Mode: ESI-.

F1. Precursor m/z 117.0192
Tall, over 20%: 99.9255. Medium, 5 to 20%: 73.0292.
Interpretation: Ion formula C4H5O4-; adduct and structure open. Much of the strong signal is not assigned to this ion. The spectrum may be mixed. Retention time: 2.8 min. CE 35.

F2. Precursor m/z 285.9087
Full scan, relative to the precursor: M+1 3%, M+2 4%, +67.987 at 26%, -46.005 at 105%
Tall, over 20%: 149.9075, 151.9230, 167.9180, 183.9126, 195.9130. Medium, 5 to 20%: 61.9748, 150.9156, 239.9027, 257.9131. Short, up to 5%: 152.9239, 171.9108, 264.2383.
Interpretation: Likely inorganic or metal-containing ion. Estimated probability 0.80. Retention time: 2.8 min. CE 35.

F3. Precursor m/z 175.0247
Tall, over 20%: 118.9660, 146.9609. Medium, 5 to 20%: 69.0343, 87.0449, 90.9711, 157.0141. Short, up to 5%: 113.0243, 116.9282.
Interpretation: Ion formula C6H7O6-; adduct and structure open. Much of the strong signal is not assigned to this ion. The spectrum may be mixed. Retention time: 2.8 min. CE 35.

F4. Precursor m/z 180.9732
Tall, over 20%: 92.9195, 92.9934, 112.9853 [C2F3O2-], 136.9835 [C2HF3NaO2-], 149.9815. Medium, 5 to 20%: 77.9453, 136.9096, 149.9974.
Interpretation: [M-H+HCOONa]- of C2HF3O2, probably Trifluoroacetic acid, O=C(O)C(F)(F)F. This ion alone may not settle the call. Estimated probability 0.72. The spectrum may be mixed. Retention time: 2.8 min. CE 35.

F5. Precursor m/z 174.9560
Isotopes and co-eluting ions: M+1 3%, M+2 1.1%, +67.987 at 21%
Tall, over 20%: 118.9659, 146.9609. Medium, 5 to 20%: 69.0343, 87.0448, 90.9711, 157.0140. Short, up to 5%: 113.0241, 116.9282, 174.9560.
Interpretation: Reads as calcium adduct ion (CaC3H3O6-). Estimated probability 0.89. Retention time: 2.8 min. CE 35.

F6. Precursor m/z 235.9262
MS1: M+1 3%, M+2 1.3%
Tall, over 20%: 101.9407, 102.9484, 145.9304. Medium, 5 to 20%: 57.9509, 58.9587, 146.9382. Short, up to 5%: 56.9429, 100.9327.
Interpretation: Likely inorganic or metal-containing ion. Estimated probability 0.80. Retention time: 2.8 min. CE 35.

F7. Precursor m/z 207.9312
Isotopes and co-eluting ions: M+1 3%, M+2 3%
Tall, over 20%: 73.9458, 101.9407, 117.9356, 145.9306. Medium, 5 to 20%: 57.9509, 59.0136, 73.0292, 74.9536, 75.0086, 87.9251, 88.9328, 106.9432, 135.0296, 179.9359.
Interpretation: Likely inorganic or metal-containing ion. Estimated probability 0.80. Retention time: 2.8 min. CE 35.

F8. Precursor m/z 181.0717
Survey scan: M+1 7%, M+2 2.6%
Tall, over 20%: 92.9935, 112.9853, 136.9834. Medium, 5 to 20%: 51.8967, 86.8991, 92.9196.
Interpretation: Tentative composition C6H13O6-. Much of the strong signal is not assigned to this ion. Retention time: 2.8 min. CE 35.

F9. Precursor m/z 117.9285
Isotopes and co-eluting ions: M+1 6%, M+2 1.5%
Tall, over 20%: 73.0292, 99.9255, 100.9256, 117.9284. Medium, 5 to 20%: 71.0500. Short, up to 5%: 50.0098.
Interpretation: Likely inorganic or metal-containing ion. Estimated probability 0.80. Retention time: 2.8 min. CE 35.

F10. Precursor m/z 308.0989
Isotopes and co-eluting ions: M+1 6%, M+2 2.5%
Tall, over 20%: 87.0085 [C3H3O3-]. Medium, 5 to 20%: 61.9882, 98.0610 [C5H8NO-], 170.0454 [C7H8NO4-]. Short, up to 5%: 125.1342, 171.1869, 234.0066, 244.2246, 270.0541.
Interpretation: [M-H]- of C11H19NO9; best candidate, uncertain: N-acetylneuraminate, CC(=O)NC1C(O)CC(O)(C(=O)O)OC1C(O)C(O)CO. Class: Organooxygen compounds. Estimated probability 0.52. Retention time: 2.8 min. CE 35.
Chance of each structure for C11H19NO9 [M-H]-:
N-acetylneuraminate, CC(=O)NC1C(O)CC(O)(C(=O)O)OC1C(O)C(O)CO 0.52
Aceneuramic acid, CC(=O)NC(C(O)CC(=O)C(=O)O)C(O)C(O)C(O)CO 0.08
something else 0.40

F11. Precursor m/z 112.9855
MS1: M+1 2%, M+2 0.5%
Tall, over 20%: 68.9954 [CF3-]. Medium, 5 to 20%: 69.0344. Short, up to 5%: 54.9831, 55.8967, 58.9327, 63.8878, 65.0881, 84.9904 [CF3O-].
Interpretation: [M-H]- of C2HF3O2, probably Trifluoroacetic acid, O=C(O)C(F)(F)F. Class: Carboxylic acids and derivatives. Estimated probability 0.81. Retention time: 2.8 min. CE 35.
Chance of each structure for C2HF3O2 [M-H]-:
Trifluoroacetic acid, O=C(O)C(F)(F)F 0.81
something else 0.19

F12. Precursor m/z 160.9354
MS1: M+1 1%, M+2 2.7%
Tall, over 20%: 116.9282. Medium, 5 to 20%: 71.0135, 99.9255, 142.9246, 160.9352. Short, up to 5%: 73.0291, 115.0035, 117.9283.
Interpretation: Reads as iron adduct ion (FeCH3N3OS-). Estimated probability 0.95. Retention time: 2.8 min. CE 35.

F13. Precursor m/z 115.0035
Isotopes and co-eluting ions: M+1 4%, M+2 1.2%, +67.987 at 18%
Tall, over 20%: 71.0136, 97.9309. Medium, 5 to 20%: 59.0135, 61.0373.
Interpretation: [M-H]- of C4H4O4, probably Fumaric acid, O=C(O)C=CC(=O)O. Retention time: 2.8 min. CE 35.

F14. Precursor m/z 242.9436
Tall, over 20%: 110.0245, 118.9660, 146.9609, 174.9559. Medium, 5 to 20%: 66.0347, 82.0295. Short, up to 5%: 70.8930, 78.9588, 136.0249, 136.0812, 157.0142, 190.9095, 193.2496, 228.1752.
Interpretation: Likely inorganic or metal-containing ion. A better scan would help confirm this. Estimated probability 0.78. The spectrum may be mixed. Retention time: 2.8 min. CE 35.

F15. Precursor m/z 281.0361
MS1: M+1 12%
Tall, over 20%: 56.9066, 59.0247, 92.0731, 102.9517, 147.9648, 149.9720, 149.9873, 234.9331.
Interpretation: Likely inorganic or metal-containing ion. Estimated probability 0.65. Retention time: 2.9 min. CE 35.

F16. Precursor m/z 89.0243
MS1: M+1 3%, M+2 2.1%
Tall, over 20%: 89.0241 [C3H5O3- precursor]. Short, up to 5%: 60.9928 [CHO3-], 71.0136 [C3H3O2-], 87.0086.
Interpretation: [M-H]- of C3H6O3, probably Lactic acid, CC(O)C(=O)O. Estimated probability 0.87. Retention time: 2.9 min. CE 35.
Chance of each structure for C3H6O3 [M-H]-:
Lactic acid, CC(O)C(=O)O 0.87
Dihydroxyacetone, O=C(CO)CO 0.06
something else 0.07

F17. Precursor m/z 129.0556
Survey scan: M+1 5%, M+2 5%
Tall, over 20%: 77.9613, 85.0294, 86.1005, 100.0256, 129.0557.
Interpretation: Tentative composition C6H9O3-. Much of the strong signal is not assigned to this ion. Retention time: 2.9 min. CE 35.

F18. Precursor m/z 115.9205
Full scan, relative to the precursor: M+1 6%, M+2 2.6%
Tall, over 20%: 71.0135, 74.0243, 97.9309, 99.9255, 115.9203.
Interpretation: Likely inorganic or metal-containing ion. Estimated probability 0.80. Retention time: 2.9 min. CE 35.

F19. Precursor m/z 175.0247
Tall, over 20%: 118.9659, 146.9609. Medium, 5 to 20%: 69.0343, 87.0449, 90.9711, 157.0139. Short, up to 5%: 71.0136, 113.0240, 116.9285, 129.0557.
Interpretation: Ion formula C6H7O6-; adduct and structure open. Much of the strong signal is not assigned to this ion. The spectrum may be mixed. Retention time: 2.9 min. CE 35.

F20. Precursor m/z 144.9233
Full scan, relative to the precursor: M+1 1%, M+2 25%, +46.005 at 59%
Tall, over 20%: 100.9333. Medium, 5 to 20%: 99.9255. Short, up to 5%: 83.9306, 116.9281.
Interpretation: Likely inorganic or metal-containing ion. Estimated probability 0.80. Retention time: 2.9 min. CE 35.

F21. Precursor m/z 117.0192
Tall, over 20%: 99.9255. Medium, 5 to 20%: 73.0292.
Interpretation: Ion formula C4H5O4-; adduct and structure open. The spectrum may be mixed. Retention time: 2.9 min. CE 35.

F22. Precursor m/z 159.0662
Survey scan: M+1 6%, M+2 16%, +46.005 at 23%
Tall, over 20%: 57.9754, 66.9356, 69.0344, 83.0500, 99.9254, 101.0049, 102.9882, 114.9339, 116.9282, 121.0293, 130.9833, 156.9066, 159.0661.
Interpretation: Tentative composition C7H11O4-. A better scan would help confirm this. Much of the strong signal is not assigned to this ion. Retention time: 2.9 min. CE 35.

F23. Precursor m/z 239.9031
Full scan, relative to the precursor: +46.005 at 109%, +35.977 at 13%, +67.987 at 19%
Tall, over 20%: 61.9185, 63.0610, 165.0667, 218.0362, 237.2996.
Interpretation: Likely inorganic or metal-containing ion. A better scan would help confirm this. Estimated probability 0.78. Retention time: 2.9 min. CE 35.

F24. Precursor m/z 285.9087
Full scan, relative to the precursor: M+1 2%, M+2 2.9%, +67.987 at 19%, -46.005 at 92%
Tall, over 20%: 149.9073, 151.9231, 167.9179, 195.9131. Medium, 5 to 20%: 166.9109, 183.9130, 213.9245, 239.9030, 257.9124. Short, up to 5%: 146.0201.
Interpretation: Likely inorganic or metal-containing ion. Estimated probability 0.80. Retention time: 2.9 min. CE 35.

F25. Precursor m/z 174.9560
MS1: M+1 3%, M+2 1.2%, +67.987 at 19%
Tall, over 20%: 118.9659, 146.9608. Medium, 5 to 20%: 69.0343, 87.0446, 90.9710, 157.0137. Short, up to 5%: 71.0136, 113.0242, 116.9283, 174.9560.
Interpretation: Reads as calcium adduct ion (CaC3H3O6-). Estimated probability 0.89. Retention time: 2.9 min. CE 35.

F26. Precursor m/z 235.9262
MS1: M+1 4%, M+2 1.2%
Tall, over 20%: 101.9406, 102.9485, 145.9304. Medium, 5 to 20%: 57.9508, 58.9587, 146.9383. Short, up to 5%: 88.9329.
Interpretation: Likely inorganic or metal-containing ion. Estimated probability 0.80. Retention time: 2.9 min. CE 35.

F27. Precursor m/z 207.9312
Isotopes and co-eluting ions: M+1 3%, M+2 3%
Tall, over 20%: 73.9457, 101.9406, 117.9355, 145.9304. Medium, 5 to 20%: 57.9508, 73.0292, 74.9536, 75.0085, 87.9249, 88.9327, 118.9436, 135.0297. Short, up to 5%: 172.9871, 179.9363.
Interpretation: Likely inorganic or metal-containing ion. Estimated probability 0.80. Retention time: 2.9 min. CE 35.

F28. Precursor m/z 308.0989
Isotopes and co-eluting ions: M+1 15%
Tall, over 20%: 87.0084 [C3H3O3-]. Medium, 5 to 20%: 98.0608 [C5H8NO-], 170.0457 [C7H8NO4-]. Short, up to 5%: 61.9325, 231.0040, 267.7701, 277.7150.
Interpretation: [M-H]- of C11H19NO9; best candidate, uncertain: N-acetylneuraminate, CC(=O)NC1C(O)CC(O)(C(=O)O)OC1C(O)C(O)CO. Class: Organooxygen compounds. Estimated probability 0.52. Retention time: 2.9 min. CE 35.
Chance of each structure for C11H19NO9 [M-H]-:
N-acetylneuraminate, CC(=O)NC1C(O)CC(O)(C(=O)O)OC1C(O)C(O)CO 0.52
Aceneuramic acid, CC(=O)NC(C(O)CC(=O)C(=O)O)C(O)C(O)C(O)CO 0.08
something else 0.40

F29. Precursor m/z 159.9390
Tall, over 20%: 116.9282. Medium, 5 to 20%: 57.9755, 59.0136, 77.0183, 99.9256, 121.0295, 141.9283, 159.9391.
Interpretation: Likely inorganic or metal-containing ion. Estimated probability 0.80. Retention time: 2.9 min. CE 35.

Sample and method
Sample origin: Homo sapiens
Acquired on: Thermo Fusion Tribrid Orbitrap
Clinical group: ulcerative colitis
Material: colon biopsy
Treatment: before FMT-AID
Sample metadata: sample source: Biopsy; chromatography: Reversed phase; ACQUITY UPLC CSH C18 (100 x 1 mm, 1.7 um); factor: Pre-FMT
Study: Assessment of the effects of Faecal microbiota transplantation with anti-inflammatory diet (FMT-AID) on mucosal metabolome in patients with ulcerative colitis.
